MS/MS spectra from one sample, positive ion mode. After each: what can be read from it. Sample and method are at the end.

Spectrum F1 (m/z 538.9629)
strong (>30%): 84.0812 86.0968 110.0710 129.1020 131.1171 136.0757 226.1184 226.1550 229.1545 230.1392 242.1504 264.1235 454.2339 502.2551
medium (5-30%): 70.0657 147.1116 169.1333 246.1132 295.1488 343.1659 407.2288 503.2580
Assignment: By mass alone: 147.1116 C6H15N2O2+, 86.0968 C5H12N+, 84.0812 C5H10N+, 70.0657 C4H8N+. Often a marker: 86.0968 (leucine or isoleucine immonium), 84.0812 (lysine or pipecolate immonium), 70.0657 (proline immonium); isomers are possible. No confident formula. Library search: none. It comes off at 199 s.

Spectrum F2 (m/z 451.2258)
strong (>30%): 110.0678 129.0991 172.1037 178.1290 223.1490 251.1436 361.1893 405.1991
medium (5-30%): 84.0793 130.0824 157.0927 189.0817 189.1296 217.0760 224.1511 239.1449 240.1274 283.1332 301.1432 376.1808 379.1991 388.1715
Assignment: By mass alone: 84.0793 C5H10N+. No confident formula. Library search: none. It comes off at 133 s.

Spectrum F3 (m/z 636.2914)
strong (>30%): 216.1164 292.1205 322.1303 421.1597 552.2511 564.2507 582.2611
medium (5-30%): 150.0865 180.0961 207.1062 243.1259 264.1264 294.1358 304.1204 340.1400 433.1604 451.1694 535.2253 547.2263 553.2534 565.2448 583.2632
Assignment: Precursor loses 3 H2O to 582.2611. Candidate ion formulas, none certain: C34H42N3O9+ (score 0.10, explains 100%). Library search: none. It comes off at 137 s.

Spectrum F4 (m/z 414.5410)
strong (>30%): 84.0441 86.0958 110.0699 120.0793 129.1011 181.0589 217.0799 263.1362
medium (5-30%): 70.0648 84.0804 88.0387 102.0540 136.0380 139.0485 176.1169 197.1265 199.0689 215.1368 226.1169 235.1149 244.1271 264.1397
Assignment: By mass alone: 102.0540 C4H8NO2+, 88.0387 C3H6NO2+, 86.0958 C5H12N+, 84.0804 C5H10N+, 70.0648 C4H8N+. Often a marker: 86.0958 (leucine or isoleucine immonium), 84.0804 (lysine or pipecolate immonium), 70.0648 (proline immonium); isomers are possible. No confident formula. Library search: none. It comes off at 196 s.

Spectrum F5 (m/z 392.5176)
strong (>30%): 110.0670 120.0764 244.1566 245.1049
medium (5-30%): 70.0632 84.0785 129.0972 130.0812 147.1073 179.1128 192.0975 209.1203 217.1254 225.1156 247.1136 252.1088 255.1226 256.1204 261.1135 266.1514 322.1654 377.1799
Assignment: No confident formula. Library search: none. It comes off at 144 s.

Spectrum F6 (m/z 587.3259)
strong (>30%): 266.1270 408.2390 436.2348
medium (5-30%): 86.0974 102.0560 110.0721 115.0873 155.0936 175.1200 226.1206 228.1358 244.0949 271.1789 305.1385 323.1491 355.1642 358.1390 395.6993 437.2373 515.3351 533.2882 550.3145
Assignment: By mass alone: 115.0873 C5H11N2O+, 102.0560 C4H8NO2+, 86.0974 C5H12N+. No confident formula. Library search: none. It comes off at 209 s.

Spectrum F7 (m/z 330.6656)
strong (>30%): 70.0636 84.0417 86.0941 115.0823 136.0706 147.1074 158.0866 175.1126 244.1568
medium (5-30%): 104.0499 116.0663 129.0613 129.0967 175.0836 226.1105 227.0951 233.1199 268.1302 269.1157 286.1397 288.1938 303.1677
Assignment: By mass alone: 104.0499 C7H6N+, 70.0636 C4H8N+. Often a marker: 70.0636 (proline immonium); isomers are possible. No confident formula. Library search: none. It comes off at 144 s.

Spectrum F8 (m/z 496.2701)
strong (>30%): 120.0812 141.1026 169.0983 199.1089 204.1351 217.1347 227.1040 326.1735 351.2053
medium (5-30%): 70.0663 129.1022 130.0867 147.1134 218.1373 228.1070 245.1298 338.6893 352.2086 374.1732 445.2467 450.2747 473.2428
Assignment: By mass alone: 120.0812 C8H10N+, 70.0663 C4H8N+. Often a marker: 120.0812 (phenylalanine immonium), 70.0663 (proline immonium); isomers are possible. No confident formula. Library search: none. It comes off at 211 s.

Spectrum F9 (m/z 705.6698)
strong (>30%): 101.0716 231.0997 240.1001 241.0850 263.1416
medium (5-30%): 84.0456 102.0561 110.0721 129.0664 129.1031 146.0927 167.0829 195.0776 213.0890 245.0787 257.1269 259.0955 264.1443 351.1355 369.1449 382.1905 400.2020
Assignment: By mass alone: 102.0561 C4H8NO2+, 101.0716 C4H9N2O+, 84.0456 C4H6NO+. Often a marker: 84.0456 (glutamate or glutamine fragment); isomers are possible. No confident formula. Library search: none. It comes off at 200 s.

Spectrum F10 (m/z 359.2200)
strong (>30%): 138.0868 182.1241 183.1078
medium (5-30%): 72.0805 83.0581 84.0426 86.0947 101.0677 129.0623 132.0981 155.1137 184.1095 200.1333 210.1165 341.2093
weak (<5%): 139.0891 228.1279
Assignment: Best ion formula, uncertain: C20H32NaO4+. The call may need more than this one scan. Much of the strong signal is not assigned to this ion. It comes off at 132 s.

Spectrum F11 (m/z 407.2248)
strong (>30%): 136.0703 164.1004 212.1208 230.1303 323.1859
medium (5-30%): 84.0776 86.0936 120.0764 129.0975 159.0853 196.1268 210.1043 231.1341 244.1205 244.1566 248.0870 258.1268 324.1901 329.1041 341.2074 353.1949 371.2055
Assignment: No confident formula. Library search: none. It comes off at 150 s.

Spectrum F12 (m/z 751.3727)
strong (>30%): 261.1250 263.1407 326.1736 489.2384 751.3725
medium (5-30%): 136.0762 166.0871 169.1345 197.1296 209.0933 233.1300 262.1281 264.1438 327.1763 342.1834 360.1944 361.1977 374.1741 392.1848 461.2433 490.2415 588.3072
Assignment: [M+H]+ of C38H50N6O10; probably CC(C)C(NC(=O)C1CCCN1C(=O)C(N)Cc1ccc(O)cc1)C(=O)NC(CCC(=O)O)C(=O)N1CCCC1C(=O)NC(Cc1ccccc1)C(=O)O or a near isomer. It comes off at 211 s.
Ranked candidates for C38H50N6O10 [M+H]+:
- CC(C)C(NC(=O)C1CCCN1C(=O)C(N)Cc1ccc(O)cc1)C(=O)NC(CCC(=O)O)C(=O)N1CCCC1C(=O)NC(Cc1ccccc1)C(=O)O, p=75%
- none of these, p=25%
Assigned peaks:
- 136.0762: C8H10NO+
- 166.0871: C9H12NO2+
- 169.1345: C9H17N2O+
- 197.1296: C10H17N2O2+
- 209.0933: C10H13N2O3+
- 233.1300: C13H17N2O2+
- 751.3725: precursor

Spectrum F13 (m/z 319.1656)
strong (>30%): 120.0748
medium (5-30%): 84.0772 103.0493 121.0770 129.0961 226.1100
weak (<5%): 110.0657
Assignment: Best ion formula, uncertain: C17H23N2O4+. This ion alone may not settle the call. Much of the strong signal is not assigned to this ion. It comes off at 171 s.

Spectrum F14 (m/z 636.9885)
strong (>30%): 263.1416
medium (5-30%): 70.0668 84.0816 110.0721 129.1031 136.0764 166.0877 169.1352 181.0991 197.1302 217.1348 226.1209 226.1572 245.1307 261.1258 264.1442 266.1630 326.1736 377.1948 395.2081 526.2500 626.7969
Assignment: By mass alone: 169.1352 C9H17N2O+, 84.0816 C5H10N+. No confident formula. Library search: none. It comes off at 208 s.

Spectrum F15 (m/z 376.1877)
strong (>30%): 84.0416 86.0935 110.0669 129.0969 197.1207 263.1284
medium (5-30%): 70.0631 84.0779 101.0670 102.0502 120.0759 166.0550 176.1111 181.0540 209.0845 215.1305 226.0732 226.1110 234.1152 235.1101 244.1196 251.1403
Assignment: Best ion formula, uncertain: C19H26N3O5+. This ion alone may not settle the call. It comes off at 187 s.

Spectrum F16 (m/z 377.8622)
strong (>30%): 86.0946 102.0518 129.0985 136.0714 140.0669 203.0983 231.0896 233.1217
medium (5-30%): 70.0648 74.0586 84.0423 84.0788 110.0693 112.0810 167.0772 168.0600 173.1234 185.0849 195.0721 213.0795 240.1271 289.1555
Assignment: By mass alone: 74.0586 C3H8NO+, 70.0648 C4H8N+. Often a marker: 70.0648 (proline immonium); isomers are possible. No confident formula. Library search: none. It comes off at 134 s.

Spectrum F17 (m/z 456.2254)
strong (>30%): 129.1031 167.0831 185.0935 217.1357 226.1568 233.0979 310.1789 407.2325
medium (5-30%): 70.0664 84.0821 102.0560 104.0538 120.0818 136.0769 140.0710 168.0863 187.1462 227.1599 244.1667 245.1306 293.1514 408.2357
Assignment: By mass alone: 102.0560 C4H8NO2+, 84.0821 C5H10N+, 70.0664 C4H8N+. No confident formula. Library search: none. It comes off at 199 s.

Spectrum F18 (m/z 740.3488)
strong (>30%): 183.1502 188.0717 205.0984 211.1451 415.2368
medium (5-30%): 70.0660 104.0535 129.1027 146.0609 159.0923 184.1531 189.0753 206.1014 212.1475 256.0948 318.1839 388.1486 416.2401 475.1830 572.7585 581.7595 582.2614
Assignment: By mass alone: 70.0660 C4H8N+. No confident formula. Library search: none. It comes off at 212 s.

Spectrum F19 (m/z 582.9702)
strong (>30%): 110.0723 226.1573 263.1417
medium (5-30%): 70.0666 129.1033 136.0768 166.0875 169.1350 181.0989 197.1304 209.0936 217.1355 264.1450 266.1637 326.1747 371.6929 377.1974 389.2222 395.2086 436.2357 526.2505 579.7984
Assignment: By mass alone: 169.1350 C9H17N2O+, 70.0666 C4H8N+. Often a marker: 70.0666 (proline immonium); isomers are possible. No confident formula. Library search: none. It comes off at 207 s.

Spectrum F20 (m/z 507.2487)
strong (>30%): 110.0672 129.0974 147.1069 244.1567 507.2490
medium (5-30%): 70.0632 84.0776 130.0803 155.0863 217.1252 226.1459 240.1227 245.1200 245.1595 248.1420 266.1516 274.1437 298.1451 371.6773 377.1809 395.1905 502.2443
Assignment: Best ion formula, uncertain: C24H35N4O8+. The call may need more than this one scan. It comes off at 149 s.

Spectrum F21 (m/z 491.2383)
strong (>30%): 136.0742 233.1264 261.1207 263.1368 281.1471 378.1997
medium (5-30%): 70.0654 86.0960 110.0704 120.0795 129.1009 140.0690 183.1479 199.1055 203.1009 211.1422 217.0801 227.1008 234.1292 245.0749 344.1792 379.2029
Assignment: By mass alone: 86.0960 C5H12N+, 70.0654 C4H8N+. Often a marker: 86.0960 (leucine or isoleucine immonium), 70.0654 (proline immonium); isomers are possible. No confident formula. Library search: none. It comes off at 197 s.

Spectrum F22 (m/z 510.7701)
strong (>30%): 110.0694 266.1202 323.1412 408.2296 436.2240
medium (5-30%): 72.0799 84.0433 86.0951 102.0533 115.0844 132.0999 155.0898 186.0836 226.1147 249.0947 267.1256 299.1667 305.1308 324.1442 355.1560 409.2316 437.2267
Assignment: By mass alone: 86.0951 C5H12N+, 72.0799 C4H10N+. No confident formula. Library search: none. It comes off at 195 s.

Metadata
Organism or sample type: Mus musculus
Instrument: impact
Method: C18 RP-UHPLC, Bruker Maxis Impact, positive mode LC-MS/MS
